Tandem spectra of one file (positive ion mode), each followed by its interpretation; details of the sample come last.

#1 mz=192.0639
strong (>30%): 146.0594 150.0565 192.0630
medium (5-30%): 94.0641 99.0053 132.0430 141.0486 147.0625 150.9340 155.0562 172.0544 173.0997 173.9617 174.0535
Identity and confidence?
The ion is C10H10NO3+. This scan alone may not settle the call. Observed at 4.7 min.

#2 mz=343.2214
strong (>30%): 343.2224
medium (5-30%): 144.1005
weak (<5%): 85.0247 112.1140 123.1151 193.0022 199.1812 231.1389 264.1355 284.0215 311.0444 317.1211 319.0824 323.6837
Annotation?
Best ion formula, uncertain: C17H31N2O5+. Observed at 4.7 min.

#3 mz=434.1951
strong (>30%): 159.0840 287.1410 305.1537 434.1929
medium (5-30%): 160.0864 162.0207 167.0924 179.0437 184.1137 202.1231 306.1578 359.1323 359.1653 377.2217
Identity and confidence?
Ion C18H32N3O7S+, likely [M+H]+ of C18H31N3O7S; structure open. This scan alone may not settle the call. Observed at 4.7 min.
Candidates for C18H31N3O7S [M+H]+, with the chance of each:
- CCCCCC(=O)CCSCC(NC(=O)CCC(N)C(=O)O)C(=O)NCC(=O)O (in silico), p=15%
- something else, p=85%
Peak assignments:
- 162.0207 = C5H8NO3S+
- 167.0924 = C9H13NO2+•
- 179.0437 = C8H7N2O3+
- 184.1137 = C10H18NS+
- 287.1410 = C13H23N2O3S+ loss of C5H9NO4
- 305.1537 = C16H23N3OS+•
- 359.1653 = C15H25N3O7+•
- 434.1929 = C18H32N3O7S+ precursor

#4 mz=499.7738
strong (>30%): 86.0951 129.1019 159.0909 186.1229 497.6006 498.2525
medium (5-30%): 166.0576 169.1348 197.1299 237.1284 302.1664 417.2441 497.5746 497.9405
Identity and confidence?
Small ions: 159.0909 C10H11N2+, 129.1019 C6H13N2O+, 86.0951 C5H12N+. No formula scored well. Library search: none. Observed at 4.8 min.

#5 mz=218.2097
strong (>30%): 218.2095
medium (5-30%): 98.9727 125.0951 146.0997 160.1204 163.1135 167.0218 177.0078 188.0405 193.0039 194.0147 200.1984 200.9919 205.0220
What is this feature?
Best ion formula, uncertain: C12H28NO2+. This scan alone may not settle the call. Observed at 4.8 min.

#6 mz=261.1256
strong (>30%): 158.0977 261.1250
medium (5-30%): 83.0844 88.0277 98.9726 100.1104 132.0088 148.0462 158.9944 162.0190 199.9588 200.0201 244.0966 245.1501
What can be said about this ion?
Best ion formula, uncertain: C11H21N2O3S+. This scan alone may not settle the call. Observed at 4.8 min.

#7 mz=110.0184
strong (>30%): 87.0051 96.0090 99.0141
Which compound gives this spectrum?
Likely magnesium adduct ion: MgC2H7O2Na+. This scan alone may not settle the call. Observed at 4.9 min.

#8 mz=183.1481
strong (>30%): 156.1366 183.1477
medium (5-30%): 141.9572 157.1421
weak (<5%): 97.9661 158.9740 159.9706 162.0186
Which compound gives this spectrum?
Ion C10H19N2O+, likely [M+H]+ of C10H18N2O; structure open. This scan alone may not settle the call. Observed at 4.9 min.
Peak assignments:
- 156.1366 = C9H18NO+ loss of HCN
- 183.1477 = C10H19N2O+ precursor

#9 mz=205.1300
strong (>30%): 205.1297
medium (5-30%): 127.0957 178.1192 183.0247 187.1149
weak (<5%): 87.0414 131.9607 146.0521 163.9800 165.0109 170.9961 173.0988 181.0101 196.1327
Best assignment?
The ion is C10H18N2NaO+. This scan alone may not settle the call. Observed at 4.9 min.

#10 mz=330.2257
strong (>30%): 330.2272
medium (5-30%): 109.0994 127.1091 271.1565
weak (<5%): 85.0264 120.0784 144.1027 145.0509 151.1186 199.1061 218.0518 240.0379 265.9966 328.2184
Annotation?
The ion is C17H32NO5+. This scan alone may not settle the call. Observed at 4.9 min.

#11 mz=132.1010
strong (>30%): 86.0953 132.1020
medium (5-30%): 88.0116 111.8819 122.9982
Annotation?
Ion C6H14NO2+, likely [M+H]+ of C6H13NO2; structure open. Observed at 5.0 min.
Candidates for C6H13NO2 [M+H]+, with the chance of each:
- Isoleucine, CCC(C)C(N)C(=O)O, p=27%
- Leucine, CC(C)CC(N)C(=O)O, p=4%
- something else, p=69%
Peak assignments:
- 86.0953 = C5H12N+ loss of CH2O2
- 132.1020 = C6H14NO2+ precursor

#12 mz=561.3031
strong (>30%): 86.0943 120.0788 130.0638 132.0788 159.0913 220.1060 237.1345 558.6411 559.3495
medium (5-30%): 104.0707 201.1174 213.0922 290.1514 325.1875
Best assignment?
Small ions: 130.0638 C9H8N+. No formula scored well. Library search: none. Observed at 5.1 min.

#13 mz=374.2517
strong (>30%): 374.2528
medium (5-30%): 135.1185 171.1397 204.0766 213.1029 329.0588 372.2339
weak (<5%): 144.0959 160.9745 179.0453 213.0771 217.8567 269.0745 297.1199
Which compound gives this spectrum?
No formula scored well. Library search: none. Observed at 5.1 min.

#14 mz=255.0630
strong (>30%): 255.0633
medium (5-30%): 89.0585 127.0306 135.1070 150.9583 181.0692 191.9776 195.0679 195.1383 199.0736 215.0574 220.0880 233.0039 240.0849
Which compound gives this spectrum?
Best ion formula, uncertain: C7H15N2O6S+. The call may need more than this one scan. Observed at 5.1 min.

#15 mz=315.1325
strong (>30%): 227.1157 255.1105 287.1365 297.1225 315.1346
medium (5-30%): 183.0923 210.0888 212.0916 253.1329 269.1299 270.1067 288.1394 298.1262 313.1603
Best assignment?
Neutral losses: CO to 287.1365, C2H4O2 to 255.1105. Ranked ion formulas (unconfirmed): C17H19N2O4+ (score 0.93, explains 52%). If right, neutral C17H18N2O4, [M+H]+. Assuming C17H19N2O4+: fragments: 297.1225 C17H17N2O3+, 287.1365 C16H19N2O3+, 255.1105 C15H15N2O2+, 253.1329 C16H17N2O+, 227.1157 C14H15N2O+, 210.0888 C14H12NO+. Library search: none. Observed at 5.1 min.

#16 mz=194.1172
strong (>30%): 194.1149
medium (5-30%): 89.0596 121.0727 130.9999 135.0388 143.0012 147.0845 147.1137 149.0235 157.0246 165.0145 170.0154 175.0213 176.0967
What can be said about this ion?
Best ion formula, uncertain: C11H16NO2+. This scan alone may not settle the call. Much of the strong signal is not assigned to this ion. Observed at 5.1 min.

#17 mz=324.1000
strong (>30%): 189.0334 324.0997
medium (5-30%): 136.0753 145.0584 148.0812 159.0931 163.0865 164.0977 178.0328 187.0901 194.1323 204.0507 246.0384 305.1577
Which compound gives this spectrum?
Best ion formula, uncertain: C14H18N3O4S+. Observed at 5.2 min.
Peak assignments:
- 136.0753 = C8H10NO+ loss of C6H8N2O3S
- 189.0334 = C9H7N3S+•
- 204.0507 = C10H8N2O3+•
- 324.0997 = C14H18N3O4S+ precursor

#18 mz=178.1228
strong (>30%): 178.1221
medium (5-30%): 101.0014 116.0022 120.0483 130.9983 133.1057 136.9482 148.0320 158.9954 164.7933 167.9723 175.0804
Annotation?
Best ion formula, uncertain: C11H16NO+. This scan alone may not settle the call. Observed at 5.2 min.

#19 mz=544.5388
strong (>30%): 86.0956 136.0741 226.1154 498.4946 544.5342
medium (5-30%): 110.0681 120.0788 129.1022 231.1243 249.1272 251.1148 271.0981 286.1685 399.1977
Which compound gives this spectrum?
Neutral losses: C2H6O to 498.4946. Small ions: 86.0956 C5H12N+. No formula scored well. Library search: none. Observed at 5.3 min.

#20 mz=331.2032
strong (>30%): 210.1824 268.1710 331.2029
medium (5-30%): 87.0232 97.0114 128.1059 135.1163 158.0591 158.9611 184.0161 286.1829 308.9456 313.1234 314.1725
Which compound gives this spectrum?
The ion is C16H31N2O3S+. This scan alone may not settle the call. Observed at 5.3 min.

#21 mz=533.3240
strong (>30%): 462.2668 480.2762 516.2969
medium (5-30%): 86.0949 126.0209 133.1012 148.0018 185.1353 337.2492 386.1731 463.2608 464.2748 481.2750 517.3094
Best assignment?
[M+NH4]+ of C26H45NO7S; probably Taurocholic acid, CC(CCC(=O)NCCS(=O)(=O)O)C1CCC2C3C(O)CC4CC(O)CCC4(C)C3CC(O)C12C or a near isomer. Observed at 5.3 min.
Peak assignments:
- 86.0949 = C5H12N+
- 126.0209 = C2H8NO3S+
- 133.1012 = C10H13+
- 185.1353 = C11H21S+
- 463.2608 = C25H39N2O4S+ loss of CH10O3
- 480.2762 = C26H42NO5S+ loss of 2 H2O + NH3
- 516.2969 = C26H46NO7S+ loss of NH3

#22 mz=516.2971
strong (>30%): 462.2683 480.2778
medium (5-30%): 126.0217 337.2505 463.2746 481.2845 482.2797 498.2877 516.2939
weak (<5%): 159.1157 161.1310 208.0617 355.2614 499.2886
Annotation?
The ion is C26H46NO7S+. This scan alone may not settle the call. Observed at 5.4 min.

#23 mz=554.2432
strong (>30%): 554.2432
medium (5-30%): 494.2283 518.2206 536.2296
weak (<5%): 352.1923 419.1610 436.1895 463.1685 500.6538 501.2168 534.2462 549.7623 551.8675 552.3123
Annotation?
Neutral losses: H2O to 536.2296, 2 H2O to 518.2206. Ranked ion formulas (unconfirmed): C34H37NO4P+ (score 0.10, explains 57%). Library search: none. Observed at 5.4 min.

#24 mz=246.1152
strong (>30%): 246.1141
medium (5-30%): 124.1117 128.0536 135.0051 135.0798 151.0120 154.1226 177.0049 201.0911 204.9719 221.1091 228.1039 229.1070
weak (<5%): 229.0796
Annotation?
Neutral losses: H2O to 228.1039. Small ions: 124.1117 C8H14N+. No formula scored well. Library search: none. Observed at 5.4 min.

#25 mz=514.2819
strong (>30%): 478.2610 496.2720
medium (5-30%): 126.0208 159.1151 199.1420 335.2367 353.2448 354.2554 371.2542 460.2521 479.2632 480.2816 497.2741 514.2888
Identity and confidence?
Ion C26H44NO7S+, likely [M+H]+ of C26H43NO7S; structure open. Observed at 5.5 min.

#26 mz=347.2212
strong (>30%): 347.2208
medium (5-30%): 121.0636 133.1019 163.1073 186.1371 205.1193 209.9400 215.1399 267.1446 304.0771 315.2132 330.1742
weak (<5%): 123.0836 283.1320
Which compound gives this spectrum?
Best ion formula, uncertain: C21H31O4+. Observed at 5.5 min.

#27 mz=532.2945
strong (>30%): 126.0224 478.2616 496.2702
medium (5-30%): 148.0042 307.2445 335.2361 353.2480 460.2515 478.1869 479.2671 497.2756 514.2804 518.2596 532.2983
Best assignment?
Best ion formula, uncertain: C26H46NO8S+. This scan alone may not settle the call. Observed at 5.5 min.

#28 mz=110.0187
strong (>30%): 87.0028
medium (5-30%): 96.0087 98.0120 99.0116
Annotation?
Likely magnesium adduct ion: MgC2H7O2Na+. Observed at 5.5 min.

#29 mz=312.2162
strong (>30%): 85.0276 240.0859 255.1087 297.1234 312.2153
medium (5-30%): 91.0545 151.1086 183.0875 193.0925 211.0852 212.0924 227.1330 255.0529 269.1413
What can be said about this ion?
Best ion formula, uncertain: C17H30NO4+. Observed at 5.5 min.

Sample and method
Organism: Mus musculus
MS platform: maXis
Run details: health: autism spectrum disorder model
Study: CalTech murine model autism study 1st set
